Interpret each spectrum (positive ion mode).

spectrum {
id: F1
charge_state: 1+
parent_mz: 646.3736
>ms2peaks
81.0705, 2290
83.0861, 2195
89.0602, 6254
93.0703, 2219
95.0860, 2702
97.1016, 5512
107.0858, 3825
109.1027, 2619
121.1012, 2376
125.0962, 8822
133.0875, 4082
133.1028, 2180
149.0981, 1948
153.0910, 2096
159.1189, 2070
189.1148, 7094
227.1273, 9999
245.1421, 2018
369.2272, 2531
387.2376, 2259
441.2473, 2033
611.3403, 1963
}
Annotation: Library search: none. Formula: undetermined. By mass alone: 125.0962 C8H13O+, 121.1012 C9H13+, 107.0858 C8H11+, 97.1016 C7H13+, 95.0860 C7H11+, 93.0703 C7H9+, 89.0602 C4H9O2+, 83.0861 C6H11+, 81.0705 C6H9+. Commonly read as 89.0602 (polyethylene glycol unit), though other structures fit. Elutes at 5.0 min.

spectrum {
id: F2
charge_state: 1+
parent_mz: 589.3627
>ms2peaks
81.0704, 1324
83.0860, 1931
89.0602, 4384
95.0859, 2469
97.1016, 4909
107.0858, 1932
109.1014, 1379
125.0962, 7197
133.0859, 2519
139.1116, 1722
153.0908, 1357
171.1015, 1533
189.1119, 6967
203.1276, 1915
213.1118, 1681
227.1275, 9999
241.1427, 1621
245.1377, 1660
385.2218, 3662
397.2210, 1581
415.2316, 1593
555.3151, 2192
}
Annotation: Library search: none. Formula: undetermined. By mass alone: 171.1015 C9H15O3+, 139.1116 C9H15O+, 125.0962 C8H13O+, 109.1014 C8H13+, 107.0858 C8H11+, 97.1016 C7H13+, 95.0859 C7H11+, 89.0602 C4H9O2+, 83.0860 C6H11+, 81.0704 C6H9+. Commonly read as 89.0602 (polyethylene glycol unit), though other structures fit. Elutes at 5.0 min.

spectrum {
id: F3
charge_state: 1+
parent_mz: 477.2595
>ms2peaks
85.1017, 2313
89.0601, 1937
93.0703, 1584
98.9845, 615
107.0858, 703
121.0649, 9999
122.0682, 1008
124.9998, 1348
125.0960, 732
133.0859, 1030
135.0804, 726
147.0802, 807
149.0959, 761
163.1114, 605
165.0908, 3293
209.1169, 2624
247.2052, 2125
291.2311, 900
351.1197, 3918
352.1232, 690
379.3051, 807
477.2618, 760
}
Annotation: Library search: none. Formula candidates: C25H37N2O7+ 0.44; C23H42O8P+ 0.23. By mass alone: 135.0804 C9H11O+, 125.0960 C8H13O+, 121.0649 C8H9O+, 107.0858 C8H11+, 93.0703 C7H9+, 89.0601 C4H9O2+, 85.1017 C6H13+. Commonly read as 89.0601 (polyethylene glycol unit), though other structures fit. Elutes at 5.0 min.

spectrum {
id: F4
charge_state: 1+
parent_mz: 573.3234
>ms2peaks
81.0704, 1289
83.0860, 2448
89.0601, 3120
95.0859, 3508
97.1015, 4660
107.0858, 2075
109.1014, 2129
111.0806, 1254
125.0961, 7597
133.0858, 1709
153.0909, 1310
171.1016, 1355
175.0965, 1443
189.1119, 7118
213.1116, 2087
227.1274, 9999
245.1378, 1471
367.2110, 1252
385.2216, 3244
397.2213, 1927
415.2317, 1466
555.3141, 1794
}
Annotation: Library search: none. Formula candidates: C27H50NaO11+ 0.55. If right, neutral C27H50O11, [M+Na]+. Assuming C27H50NaO11+: assigned ions: 555.3141 C27H48NaO10+, 397.2213 C19H34NaO7+, 245.1378 C12H21O5+, 227.1274 C12H19O4+, 213.1116 C11H17O4+, 189.1119 C9H17O4+, 175.0965 C8H15O4+, 171.1016 C9H15O3+, 153.0909 C9H13O2+, 125.0961 C8H13O+, 111.0806 C7H11O+, 109.1014 C8H13+, 107.0858 C8H11+, 97.1015 C7H13+, 95.0859 C7H11+, 89.0601 C4H9O2+, 83.0860 C6H11+, 81.0704 C6H9+. Neutral losses: H2O to 555.3141. Elutes at 5.0 min.

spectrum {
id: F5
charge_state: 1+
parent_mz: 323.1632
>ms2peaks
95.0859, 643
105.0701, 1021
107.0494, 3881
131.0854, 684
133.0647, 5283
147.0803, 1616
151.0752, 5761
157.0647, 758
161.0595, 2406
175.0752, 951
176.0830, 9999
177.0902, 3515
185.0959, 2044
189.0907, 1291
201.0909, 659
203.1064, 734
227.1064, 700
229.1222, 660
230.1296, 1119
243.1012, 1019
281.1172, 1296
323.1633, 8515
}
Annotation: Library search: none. Formula candidates: C21H23O3+ 0.82. Assuming C21H23O3+: fragments: 281.1172 C18H17O3+, 243.1012 C15H15O3+, 229.1222 C15H17O2+, 227.1064 C15H15O2+, 203.1064 C13H15O2+, 201.0909 C13H13O2+, 189.0907 C12H13O2+, 185.0959 C13H13O+, 177.0902 C11H13O2+, 175.0752 C11H11O2+, 161.0595 C10H9O2+, 157.0647 C11H9O+, 151.0752 C9H11O2+, 147.0803 C10H11O+, 133.0647 C9H9O+, 131.0854 C10H11+, 107.0494 C7H7O+, 105.0701 C8H9+, 95.0859 C7H11+. Neutral losses: C3H6 to 281.1172. Elutes at 5.0 min.

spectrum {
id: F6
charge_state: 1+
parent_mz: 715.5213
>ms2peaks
87.0447, 283
89.0602, 560 C4H9O2+
97.0652, 349
99.0808, 665 C6H11O+
101.0964, 470 C6H13O+
115.0756, 1610 C6H11O2+
117.0912, 9999 C6H13O2+
118.0945, 652
125.0962, 227
133.0859, 440
175.1328, 2944 C9H19O3+
176.1362, 323
227.1271, 272
233.1745, 801 C12H25O4+
447.3461, 436
698.3929, 226
}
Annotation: [M+H]+ of C36H74O13; best candidate, uncertain: PPG (12), CC(O)COC(C)COC(C)COC(C)COC(C)COC(C)COC(C)COC(C)COC(C)COC(C)COC(C)COC(C)CO. Class: Organooxygen compounds. Elutes at 5.0 min.
Candidates for C36H74O13 [M+H]+, with the chance of each: PPG (12), CC(O)COC(C)COC(C)COC(C)COC(C)COC(C)COC(C)COC(C)COC(C)COC(C)COC(C)COC(C)CO: 68%; none of these: 32%

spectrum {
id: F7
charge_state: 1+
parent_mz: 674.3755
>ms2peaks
83.0860, 1310 C6H11+
89.0602, 2457 C4H9O2+
97.1016, 3442 C7H13+
107.0858, 1858 C8H11+
115.0756, 1559 C6H11O2+
117.0912, 3164 C6H13O2+
125.0962, 5219 C8H13O+
133.0858, 1474
133.1011, 1328
175.1328, 1317 C9H19O3+
189.1119, 4997 C9H17O4+
199.1691, 9999 C12H23O2+
217.1044, 2430
227.1275, 9906 C12H19O4+
228.1309, 1337
243.1200, 1526
261.1306, 5024
323.0862, 3159
397.2218, 2514 C21H33O7+
415.2323, 2027 C21H35O8+
419.2771, 1556
469.2424, 2959 C24H37O9+
}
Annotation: Ion formula probably C33H56NO13+. Another ion of the same compound would help confirm this. Elutes at 5.0 min.

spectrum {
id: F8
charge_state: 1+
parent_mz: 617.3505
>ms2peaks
81.0704, 1731 C6H9+
83.0861, 1692 C6H11+
89.0602, 3545 C4H9O2+
95.0860, 1567 C7H11+
97.1016, 4882 C7H13+
107.0858, 2462 C8H11+
109.1015, 1539 C8H13+
121.1014, 2418 C9H13+
125.0962, 6918 C8H13O+
133.0876, 2340
139.1117, 2519 C9H15O+
153.0910, 2602 C9H13O2+
171.1016, 1798 C9H15O3+
189.1120, 6430 C9H17O4+
203.1274, 2619 C10H19O4+
227.1276, 9999 C12H19O4+
241.1432, 3757 C13H21O4+
397.2220, 2108 C21H33O7+
411.2375, 4284 C22H35O7+
415.2327, 2163 C21H35O8+
429.2479, 3559 C22H37O8+
581.3312, 1709 C31H49O10+ (2 H2O lost)
}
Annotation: Ion formula probably C31H53O12+. Elutes at 5.0 min.

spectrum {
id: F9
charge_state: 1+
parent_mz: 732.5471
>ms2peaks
87.0446, 248
89.0602, 289
97.0653, 281
99.0808, 668 C6H11O+
101.0964, 490 C6H13O+
115.0756, 1562 C6H11O2+
117.0912, 9999 C6H13O2+
118.0944, 676
133.0859, 220
157.1222, 223
175.1328, 4072 C9H19O3+
176.1363, 398
233.1745, 1461 C12H25O4+
291.2165, 332
447.3467, 295
}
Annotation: [M+NH4]+ of C36H74O13; best candidate, uncertain: PPG (12), CC(O)COC(C)COC(C)COC(C)COC(C)COC(C)COC(C)COC(C)COC(C)COC(C)COC(C)COC(C)CO. Class: Organooxygen compounds. Elutes at 5.0 min.
Candidates for C36H74O13 [M+NH4]+, with the chance of each: PPG (12), CC(O)COC(C)COC(C)COC(C)COC(C)COC(C)COC(C)COC(C)COC(C)COC(C)COC(C)COC(C)CO: 69%; OCCCOCCCOCCCOCCCOCCCOCCCOCCCOCCCOCCCOCCCOCCCOCCCO: 5%; none of these: 26%

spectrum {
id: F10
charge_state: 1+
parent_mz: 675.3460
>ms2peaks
81.0704, 746 C6H9+
89.0602, 2676 C4H9O2+
95.0860, 767 C7H11+
97.1015, 1470 C7H13+
107.0858, 1185 C8H11+
109.1014, 825 C8H13+
117.0911, 1339 C6H13O2+
125.0962, 2519 C8H13O+
133.0857, 1791
189.1119, 2001 C9H17O4+
199.1691, 8705 C12H23O2+
200.1725, 2071
217.1044, 3139 C8H18NaO5+
227.1273, 4199 C12H19O4+
243.1196, 829 C10H20NaO5+
261.1304, 3027 C10H22NaO6+
279.0601, 1695 C8H17NaO7P+
323.0860, 2081
397.2218, 776 C21H33O7+
419.2764, 2439 C23H40NaO5+
469.2423, 847
675.3465, 9999 C31H57NaO12P+ (precursor)
}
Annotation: Ion formula probably C31H57NaO12P+. Another ion of the same compound would help confirm this. Elutes at 5.0 min.

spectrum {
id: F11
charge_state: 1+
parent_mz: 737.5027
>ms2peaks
89.0602, 173 C4H9O2+
133.0859, 103
737.5016, 9999 C36H74NaO13+ (precursor)
}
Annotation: [M+Na]+ of C36H74O13; best candidate, uncertain: PPG (12), CC(O)COC(C)COC(C)COC(C)COC(C)COC(C)COC(C)COC(C)COC(C)COC(C)COC(C)COC(C)CO. Class: Organooxygen compounds. Another ion of the same compound would help confirm this. Elutes at 5.0 min.

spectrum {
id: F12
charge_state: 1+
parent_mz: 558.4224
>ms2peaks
83.0860, 240
85.1017, 1979 C6H13+
87.0445, 686 C4H7O2+
89.0602, 9999 C4H9O2+
90.0634, 472
117.0911, 771 C6H13O2+
125.0961, 286
127.1481, 376
131.0704, 226
133.0859, 5449
134.0892, 393
171.1741, 392
177.1120, 1860 C8H17O4+
215.2002, 759 C13H27O2+
221.1377, 333
259.2263, 497 C15H31O3+
415.2534, 320
447.3458, 258
541.3947, 629 C27H57O10+ (NH3 lost)
542.3983, 256
558.4210, 215 C27H60NO10+ (precursor)
}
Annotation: [M+NH4]+ of C27H56O10; best candidate, uncertain: CCCCCCCCCOCCOCCOCCOCCOCCOCCOCCOCCOCCO. Class: Organooxygen compounds. Elutes at 5.0 min.
Candidates for C27H56O10 [M+NH4]+, with the chance of each: CCCCCCCCCOCCOCCOCCOCCOCCOCCOCCOCCOCCO: 69%; none of these: 31%

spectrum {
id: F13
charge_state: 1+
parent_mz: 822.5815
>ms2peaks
83.0861, 249
85.1017, 1722 C6H13+
87.0445, 1645 C4H7O2+
89.0602, 9999 C4H9O2+
90.0634, 442
117.0911, 1084 C6H13O2+
125.0961, 274
127.1482, 328
131.0703, 441 C6H11O3+
133.0859, 4924
134.0892, 370
161.1169, 273
171.1740, 338
175.0961, 277
177.1120, 1661 C8H17O4+
184.0731, 581
215.2002, 635 C13H27O2+
221.1372, 268
227.1272, 260
259.2264, 358
447.3458, 272
822.5782, 219 C39H84NO16+ (precursor)
}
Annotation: Tentatively CCCCCCCCCOCCOCCOCCOCCOCCOCCOCCOCCOCCOCCOCCOCCOCCOCCOCCO or a related isomer (C39H80O16, [M+NH4]+). Class: Organooxygen compounds. Elutes at 5.0 min.
Candidates for C39H80O16 [M+NH4]+, with the chance of each: CCCCCCCCCOCCOCCOCCOCCOCCOCCOCCOCCOCCOCCOCCOCCOCCOCCOCCO: 34%; CCCCCCC(C)COCCOCCOCCOCCOCCOCCOCCOCCOCCOCCOCCOCCOCCOCCOCCO (in silico): 3%; none of these: 63%

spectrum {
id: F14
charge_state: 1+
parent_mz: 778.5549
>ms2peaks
83.0860, 223
85.1017, 1813 C6H13+
87.0445, 1533 C4H7O2+
89.0602, 9999 C4H9O2+
90.0634, 429
97.1015, 243
117.0912, 1087 C6H13O2+
125.0961, 364
127.1482, 294
131.0704, 441 C6H11O3+
133.0859, 5009
134.0892, 319
171.1741, 330
175.0967, 322
177.1120, 1666 C8H17O4+
189.1119, 247
215.2003, 592 C13H27O2+
221.1376, 321
227.1272, 413 C12H19O4+
259.2263, 446 C15H31O3+
447.3463, 306
778.5434, 293 C37H80NO15+ (precursor)
}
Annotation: C37H80NO15+; most likely C37H76O15 as [M+NH4]+. No structure assigned. A better scan would help confirm this. Elutes at 5.0 min.
Candidates for C37H76O15 [M+NH4]+, with the chance of each: CCCCCCCCCOCCOCCOCCOCCOCCOCCOCCOCCOCCOCCOCCOCCOCCOCCO: 27%; none of these: 73%

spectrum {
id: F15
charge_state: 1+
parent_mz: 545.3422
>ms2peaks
81.0704, 839 C6H9+
83.0860, 806 C6H11+
85.1017, 5058 C6H13+
87.0445, 904 C4H7O2+
89.0602, 9999
93.0702, 748 C7H9+
95.0860, 788 C7H11+
97.1015, 1433 C7H13+
98.9845, 1134
107.0858, 986 C8H11+
109.1014, 680 C8H13+
124.9998, 3750
125.0961, 1542 C8H13O+
133.0859, 6562
169.0259, 1761 C9H6NaO2+
177.1122, 1387
187.0364, 908 C9H8NaO3+
189.1122, 805 C9H17O4+
227.1268, 669 C12H19O4+
231.0625, 1305 C11H12NaO4+
363.1404, 1045 C17H24NaO7+
545.3463, 3054 C30H50NaO7+ (precursor)
}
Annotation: C30H50NaO7+; most likely C30H50O7 as [M+Na]+. No structure assigned. A better scan would help confirm this. Elutes at 5.0 min.

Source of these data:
Listed for the study as a whole: Homo sapiens, environmental samples
MS platform: Orbitrap (Q-Exactive)
Preparation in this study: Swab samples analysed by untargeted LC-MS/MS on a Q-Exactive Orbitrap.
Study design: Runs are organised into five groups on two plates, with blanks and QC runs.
Sample metadata: material: swab
